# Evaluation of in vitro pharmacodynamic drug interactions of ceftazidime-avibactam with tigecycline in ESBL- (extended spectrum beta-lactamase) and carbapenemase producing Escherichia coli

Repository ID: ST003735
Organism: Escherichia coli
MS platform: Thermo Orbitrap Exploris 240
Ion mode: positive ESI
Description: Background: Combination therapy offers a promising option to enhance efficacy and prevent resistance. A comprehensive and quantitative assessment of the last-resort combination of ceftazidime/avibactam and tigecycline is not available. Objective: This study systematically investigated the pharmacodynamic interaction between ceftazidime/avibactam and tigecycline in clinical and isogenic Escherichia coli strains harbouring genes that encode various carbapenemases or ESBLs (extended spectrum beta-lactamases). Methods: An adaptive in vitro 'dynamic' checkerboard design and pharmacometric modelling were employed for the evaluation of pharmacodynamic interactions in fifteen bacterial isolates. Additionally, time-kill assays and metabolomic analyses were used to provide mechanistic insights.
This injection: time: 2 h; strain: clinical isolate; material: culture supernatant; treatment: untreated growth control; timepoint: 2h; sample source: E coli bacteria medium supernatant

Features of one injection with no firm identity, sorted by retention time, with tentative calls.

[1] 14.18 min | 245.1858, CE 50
50.0288 ... 2
69.0700 ... 5 = C5H9+
70.0649 ... 40 = C4H8N+
71.0683 ... 2
84.0806 ... 3
86.0963 ... 100 = C5H12N+
120.0804 ... 3
181.0975 ... 2
What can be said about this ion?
Tentatively H-Leu-Ile-OH, CCC(C)C(NC(=O)C(N)CC(C)C)C(=O)O or a related isomer (C12H24N2O3, [M+H]+). Class: Carboxylic acids and derivatives.

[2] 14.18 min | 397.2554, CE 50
84.0806 ... 76 = C5H10N+
86.0966 ... 11 = C5H12N+
110.0711 ... 100 = C5H8N3+
129.1019 ... 23 = C6H13N2O+
146.1823 ... 4
156.0764 ... 93 = C6H10N3O2+
231.1239 ... 4
269.1620 ... 5
What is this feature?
Tentatively CC(C)CC(NC(=O)C(Cc1cnc[nH]1)NC(=O)C(N)CCCCN)C(=O)O or a related isomer (C18H32N6O4, [M+H]+). Class: Polypeptides.

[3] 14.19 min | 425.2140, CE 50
60.0444 ... 55 = C2H6NO+
70.0650 ... 100 = C4H8N+
71.0687 ... 19
84.0805 ... 12 = C5H10N+
95.0605 ... 13 = C5H7N2+
96.0638 ... 9
110.0709 ... 8 = C5H8N3+
112.0871 ... 20 = C5H10N3+
115.0863 ... 26 = C5H11N2O+
138.0661 ... 8 = C6H8N3O+
227.1129 ... 9 = C9H15N4O3+
228.1165 ... 12
262.1492 ... 38
263.1543 ... 37
What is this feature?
Tentatively Ser-Arg-Tyr, NC(N)=NCCCC(NC(=O)C(N)CO)C(=O)NC(Cc1ccc(O)cc1)C(=O)O or a related isomer (C18H28N6O6, [M+H]+).
Possible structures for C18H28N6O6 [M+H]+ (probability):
Ser-Arg-Tyr, NC(N)=NCCCC(NC(=O)C(N)CO)C(=O)NC(Cc1ccc(O)cc1)C(=O)O: 0.41
none of these: 0.59

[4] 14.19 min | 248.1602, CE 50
56.0494 ... 11 = C3H6N+
57.0334 ... 2
70.0651 ... 1
74.0599 ... 38 = C3H8NO+
84.0443 ... 4
84.0806 ... 100 = C5H10N+
101.1073 ... 3
129.1021 ... 27 = C6H13N2O+
130.0860 ... 26 = C6H12NO2+
147.1126 ... 21 = C6H15N2O2+
187.1077 ... 2
213.1236 ... 1
230.1491 ... 2
248.1601 ... 5 = C10H22N3O4+ (precursor)
Best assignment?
Likely Thr-Lys, CC(O)C(N)C(=O)NC(CCCCN)C(=O)O or a close isomer (C10H21N3O4, [M+H]+). Class: Carboxylic acids and derivatives.
Possible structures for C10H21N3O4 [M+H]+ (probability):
Thr-Lys, CC(O)C(N)C(=O)NC(CCCCN)C(=O)O: 0.73
none of these: 0.27

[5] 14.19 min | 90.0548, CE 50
44.0494 ... 100 = C2H6N+
72.0805 ... 2
90.0548 ... 5 = C3H8NO2+ (precursor)
What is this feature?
Tentatively Alanine, CC(N)C(=O)O (C3H7NO2, [M+H]+). Class: Carboxylic acids and derivatives.
Possible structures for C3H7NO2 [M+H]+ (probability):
Alanine, CC(N)C(=O)O: 0.51
Sarcosine, CNCC(=O)O: 0.13
none of these: 0.36

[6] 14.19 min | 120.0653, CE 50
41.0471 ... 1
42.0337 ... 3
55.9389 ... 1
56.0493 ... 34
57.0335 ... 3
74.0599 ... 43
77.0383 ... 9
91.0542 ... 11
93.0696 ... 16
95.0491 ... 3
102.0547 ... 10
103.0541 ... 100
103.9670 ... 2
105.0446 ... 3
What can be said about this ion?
Composition C4H10NO3+; not identified further.

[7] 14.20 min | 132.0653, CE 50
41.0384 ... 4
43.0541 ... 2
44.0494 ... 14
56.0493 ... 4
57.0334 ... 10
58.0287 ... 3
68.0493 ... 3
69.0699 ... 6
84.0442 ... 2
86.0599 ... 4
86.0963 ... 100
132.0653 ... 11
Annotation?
Composition C5H10NO3+; not identified further. Much of the strong signal is not assigned to this ion. The spectrum may be mixed.

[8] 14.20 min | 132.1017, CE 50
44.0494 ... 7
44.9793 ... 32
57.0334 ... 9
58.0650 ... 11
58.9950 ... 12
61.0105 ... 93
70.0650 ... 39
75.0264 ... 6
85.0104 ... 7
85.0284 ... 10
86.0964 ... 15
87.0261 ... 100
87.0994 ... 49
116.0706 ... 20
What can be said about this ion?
Likely formula C6H13NO2 ([M+H]+, ion C6H14NO2+). Much of the strong signal is not assigned to this ion.

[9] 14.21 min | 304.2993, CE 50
58.0650 ... 36 = C3H8N+
60.0556 ... 15
70.0650 ... 83 = C4H8N+
84.0443 ... 44
91.0541 ... 100 = C7H7+
102.0549 ... 11
112.0869 ... 10
115.0867 ... 11
116.0704 ... 29
158.0927 ... 10
175.1187 ... 28
212.2367 ... 26 = C14H30N+
227.1033 ... 9
304.2996 ... 38 = C21H38N+ (precursor)
What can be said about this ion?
Tentatively Benzododecinium, CCCCCCCCCCCC[N+](C)(C)Cc1ccccc1 or a related isomer (C21H38N, [M]+). The spectrum may be mixed.
Possible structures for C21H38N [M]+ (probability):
Benzododecinium, CCCCCCCCCCCC[N+](C)(C)Cc1ccccc1: 0.59
none of these: 0.41

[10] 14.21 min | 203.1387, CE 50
60.0441 ... 16 = C2H6NO+
84.0809 ... 22 = C5H10N+
86.0963 ... 100 = C5H12N+
132.1016 ... 13 = C6H14NO2+
What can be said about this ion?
Likely formula C9H18N2O3 ([M+H]+, ion C9H19N2O3+).
Possible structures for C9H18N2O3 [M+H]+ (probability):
Ala-Ile, CCC(C)C(NC(=O)C(C)N)C(=O)O: 0.30
Ala-Leu, CC(C)CC(NC(=O)C(C)N)C(=O)O: 0.13
none of these: 0.57

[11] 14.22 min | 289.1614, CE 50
70.0649 ... 100 = C4H8N+
116.0708 ... 41 = C5H10NO2+
158.0927 ... 27 = C6H12N3O2+
175.1198 ... 37
266.2744 ... 17
289.1635 ... 23 = C10H21N6O4+ (precursor)
Annotation?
Likely formula C10H20N6O4 ([M+H]+, ion C10H21N6O4+). A better scan would help confirm this.
Possible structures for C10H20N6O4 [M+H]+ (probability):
NC(=O)CC(N)C(=O)OC(=O)C(N)CCCN=C(N)N: 0.27
none of these: 0.73

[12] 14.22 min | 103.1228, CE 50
56.0496 ... 2
69.0697 ... 7
77.0382 ... 2
86.0963 ... 100 = C5H12N+
89.9670 ... 1
95.0486 ... 2
Identity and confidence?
Likely Cadaverine, NCCCCCN (C5H14N2, [M+H]+).
Possible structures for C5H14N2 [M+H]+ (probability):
Cadaverine, NCCCCCN: 0.86
none of these: 0.14

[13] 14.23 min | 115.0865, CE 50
70.0650 ... 100 = C4H8N+
76.9441 ... 2
97.0756 ... 3
115.0864 ... 12 = C5H11N2O+ (precursor)
Identity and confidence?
Composition C5H11N2O+; not identified further.
Possible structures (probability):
Ornithine, NCCCC(N)C(=O)O as [M+H-H2O]+: 0.30
prolinamide, NC(=O)C1CCCN1 as [M+H]+: 0.06
none of these: 0.64

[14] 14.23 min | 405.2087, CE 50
56.0493 ... 12 = C3H6N+
60.0555 ... 14
70.0650 ... 100 = C4H8N+
74.0601 ... 10 = C3H8NO+
75.0484 ... 10
84.0445 ... 20 = C4H6NO+
84.0808 ... 20 = C5H10N+
112.0869 ... 16 = C5H10N3+
287.6966 ... 9
405.2094 ... 28 = C15H29N6O7+ (precursor)
Identity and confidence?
Tentatively Arg-Thr-Glu, CC(O)C(NC(=O)C(N)CCCN=C(N)N)C(=O)NC(CCC(=O)O)C(=O)O or a related isomer (C15H28N6O7, [M+H]+).

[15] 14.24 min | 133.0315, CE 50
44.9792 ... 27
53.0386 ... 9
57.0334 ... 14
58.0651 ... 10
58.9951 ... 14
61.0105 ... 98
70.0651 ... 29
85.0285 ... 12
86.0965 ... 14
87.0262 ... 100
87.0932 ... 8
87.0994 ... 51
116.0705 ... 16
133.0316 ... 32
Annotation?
Precursor loses CH2O2 to 87.0262. Small ions: 85.0285 C4H5O2+, 57.0334 C3H5O+, 53.0386 C4H5+. The spectrum may be mixed.
